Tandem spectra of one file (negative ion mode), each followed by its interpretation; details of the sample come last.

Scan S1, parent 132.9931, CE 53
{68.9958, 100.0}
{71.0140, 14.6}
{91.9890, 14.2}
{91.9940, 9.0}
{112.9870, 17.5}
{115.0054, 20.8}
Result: Not annotated. The spectrum may be mixed. Eluted at 32.0 min.

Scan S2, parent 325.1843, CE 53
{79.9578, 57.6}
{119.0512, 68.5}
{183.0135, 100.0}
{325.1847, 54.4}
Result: Ion C18H29O3S-, likely [M-H]- of C18H30O3S; structure open. A better scan would help confirm this. Confidence 0.75. Eluted at 32.0 min.
Fragment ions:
  325.1847 = C18H29O3S- precursor
  119.0512 = C8H7O-
Ranked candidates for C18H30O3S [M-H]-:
  4-dodecan-3-ylbenzenesulfonic acid, CCCCCCCCCC(CC)c1ccc(S(=O)(=O)O)cc1 0.17
  4-dodecan-4-ylbenzenesulfonic acid, CCCCCCCCC(CCC)c1ccc(S(=O)(=O)O)cc1 0.06
  4-dodecan-5-ylbenzenesulfonic acid, CCCCCCCC(CCCC)c1ccc(S(=O)(=O)O)cc1 0.03
  other 0.74

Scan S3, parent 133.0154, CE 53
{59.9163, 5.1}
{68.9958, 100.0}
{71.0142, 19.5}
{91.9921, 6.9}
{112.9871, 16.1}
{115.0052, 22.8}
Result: Tentative composition C5HN4O-. A better scan would help confirm this. Much of the strong signal is not assigned to this ion. The spectrum may be mixed. Eluted at 31.9 min.

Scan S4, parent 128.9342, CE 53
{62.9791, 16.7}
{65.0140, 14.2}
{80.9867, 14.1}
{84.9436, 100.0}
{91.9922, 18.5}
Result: Reads as inorganic or metal-containing ion. A better scan would help confirm this. Confidence 0.78. Eluted at 31.8 min.

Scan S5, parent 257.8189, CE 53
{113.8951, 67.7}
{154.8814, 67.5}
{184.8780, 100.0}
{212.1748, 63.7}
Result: Reads as inorganic or metal-containing ion. Confidence 0.65. Eluted at 32.2 min.

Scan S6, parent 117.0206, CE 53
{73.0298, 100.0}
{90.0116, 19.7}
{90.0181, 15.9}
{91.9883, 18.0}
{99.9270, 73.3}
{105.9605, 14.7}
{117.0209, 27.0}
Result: Precursor loses CO2 to 73.0298. Eluted at 31.9 min.

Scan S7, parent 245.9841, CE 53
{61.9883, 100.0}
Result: Formula candidates: C4H9NO7PS- 0.18. Eluted at 32.2 min.

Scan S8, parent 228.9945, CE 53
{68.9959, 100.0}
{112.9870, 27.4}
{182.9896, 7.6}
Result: Tentative composition C4H3F6O4-. Confidence 0.84. Eluted at 32.1 min.
Fragment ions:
  182.9896 = C3HF6O2- (CH2O2 lost)
  68.9959 = CF3-

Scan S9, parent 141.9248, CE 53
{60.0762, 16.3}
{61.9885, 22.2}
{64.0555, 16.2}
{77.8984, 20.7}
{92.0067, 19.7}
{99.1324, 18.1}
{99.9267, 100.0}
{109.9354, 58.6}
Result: Reads as inorganic or metal-containing ion. A better scan would help confirm this. Confidence 0.78. Eluted at 32.2 min.

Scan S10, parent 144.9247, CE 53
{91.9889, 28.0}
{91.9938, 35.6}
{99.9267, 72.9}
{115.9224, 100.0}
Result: Reads as inorganic or metal-containing ion. A better scan would help confirm this. Confidence 0.78. Eluted at 32.1 min.

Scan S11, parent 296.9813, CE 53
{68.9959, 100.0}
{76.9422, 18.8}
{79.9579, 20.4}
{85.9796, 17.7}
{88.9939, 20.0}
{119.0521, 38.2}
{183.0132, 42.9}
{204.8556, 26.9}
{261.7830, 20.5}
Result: Tentative composition C5H4F6NaO6-. This ion alone may not settle the call. Much of the strong signal is not assigned to this ion. Eluted at 32.0 min.

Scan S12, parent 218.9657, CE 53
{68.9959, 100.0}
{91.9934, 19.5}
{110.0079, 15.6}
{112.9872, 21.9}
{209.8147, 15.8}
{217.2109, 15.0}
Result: Tentatively 1,1,1,3,3,3-hexafluoropropane-2,2-diol, OC(O)(C(F)(F)F)C(F)(F)F or a related isomer (C3H2F6O2, [M+Cl]-). Confidence 0.51. Eluted at 32.1 min.
Fragment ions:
  68.9959 = CF3-
Ranked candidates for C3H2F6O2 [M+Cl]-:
  1,1,1,3,3,3-hexafluoropropane-2,2-diol, OC(O)(C(F)(F)F)C(F)(F)F 0.46
  other 0.54

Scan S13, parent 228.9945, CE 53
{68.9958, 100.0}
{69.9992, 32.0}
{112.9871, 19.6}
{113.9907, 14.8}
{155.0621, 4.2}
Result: Composition C4H3F6O4-; not identified further. Class: Organooxygen compounds. A better scan would help confirm this. Confidence 0.96. Eluted at 32.0 min.
Fragment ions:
  68.9958 = CF3-

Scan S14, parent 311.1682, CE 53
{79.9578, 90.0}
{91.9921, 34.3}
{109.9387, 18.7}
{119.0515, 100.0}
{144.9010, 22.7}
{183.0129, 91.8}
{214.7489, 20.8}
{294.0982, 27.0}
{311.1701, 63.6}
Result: Composition C17H27O3S-; not identified further. A better scan would help confirm this. Eluted at 31.8 min.

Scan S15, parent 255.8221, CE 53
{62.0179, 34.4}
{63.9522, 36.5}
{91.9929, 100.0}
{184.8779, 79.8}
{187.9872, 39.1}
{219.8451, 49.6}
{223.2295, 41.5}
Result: Reads as inorganic or metal-containing ion. A better scan would help confirm this. Confidence 0.78. Eluted at 31.8 min.

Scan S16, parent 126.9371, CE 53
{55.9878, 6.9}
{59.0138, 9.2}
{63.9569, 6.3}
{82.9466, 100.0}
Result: Reads as inorganic or metal-containing ion. Confidence 0.65. Eluted at 31.9 min.

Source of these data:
Acquired on: Thermo Q Exactive Orbitrap
Run type: blank
Title: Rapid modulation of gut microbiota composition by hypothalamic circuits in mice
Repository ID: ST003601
